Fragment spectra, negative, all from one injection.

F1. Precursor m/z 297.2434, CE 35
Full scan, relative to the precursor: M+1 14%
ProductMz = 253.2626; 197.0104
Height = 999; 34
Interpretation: Tentative composition C18H33O3-. Much of the strong signal is not assigned to this ion. RT 101.3 min.

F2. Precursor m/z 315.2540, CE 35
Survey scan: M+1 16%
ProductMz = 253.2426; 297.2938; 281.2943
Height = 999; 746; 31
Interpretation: Tentative composition C18H35O4-. Much of the strong signal is not assigned to this ion. RT 101.6 min.

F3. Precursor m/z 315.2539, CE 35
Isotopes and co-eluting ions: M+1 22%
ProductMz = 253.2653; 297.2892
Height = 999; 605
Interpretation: Tentative composition C18H35O4-. Much of the strong signal is not assigned to this ion. RT 102.0 min.

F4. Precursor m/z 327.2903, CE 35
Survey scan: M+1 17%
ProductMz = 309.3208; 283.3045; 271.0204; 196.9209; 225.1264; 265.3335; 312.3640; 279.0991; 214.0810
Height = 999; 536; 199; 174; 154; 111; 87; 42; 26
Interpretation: Tentative composition C20H39O3-. Much of the strong signal is not assigned to this ion. RT 104.7 min.

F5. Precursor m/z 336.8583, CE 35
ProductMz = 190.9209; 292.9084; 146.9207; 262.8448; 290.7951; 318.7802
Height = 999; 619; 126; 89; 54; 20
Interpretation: Reads as inorganic or metal-containing ion. RT 105.2 min.

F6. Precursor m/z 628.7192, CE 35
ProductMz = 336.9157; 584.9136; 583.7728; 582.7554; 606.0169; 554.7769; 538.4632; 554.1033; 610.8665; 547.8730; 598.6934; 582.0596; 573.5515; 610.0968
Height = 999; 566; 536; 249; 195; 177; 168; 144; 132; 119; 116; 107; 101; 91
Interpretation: Reads as inorganic or metal-containing ion. RT 105.3 min.

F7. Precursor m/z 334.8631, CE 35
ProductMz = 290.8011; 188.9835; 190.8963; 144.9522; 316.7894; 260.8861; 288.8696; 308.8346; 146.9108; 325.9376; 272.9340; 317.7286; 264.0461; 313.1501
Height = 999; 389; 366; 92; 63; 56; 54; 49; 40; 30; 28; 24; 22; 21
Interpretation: Reads as inorganic or metal-containing ion. RT 105.3 min.

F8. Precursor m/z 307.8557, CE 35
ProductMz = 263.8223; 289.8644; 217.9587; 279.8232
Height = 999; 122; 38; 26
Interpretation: Reads as inorganic or metal-containing ion. RT 105.3 min.

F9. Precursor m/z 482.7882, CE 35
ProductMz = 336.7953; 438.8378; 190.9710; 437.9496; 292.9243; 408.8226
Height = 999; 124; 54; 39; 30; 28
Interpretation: Reads as inorganic or metal-containing ion. The spectrum may be mixed. RT 105.3 min.

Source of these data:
Listed for the study as a whole: Petroselinum crispum, blank sample
Acquired on: LTQ-FT (Thermo Fisher Scientific)
This injection: cultivar: Paramount; treatment: cultivation shelf grown, 34S labeled; tissue: shoot; organism: Petroselinum crispum
Data set: LC-MS analysis of parsley
Accession: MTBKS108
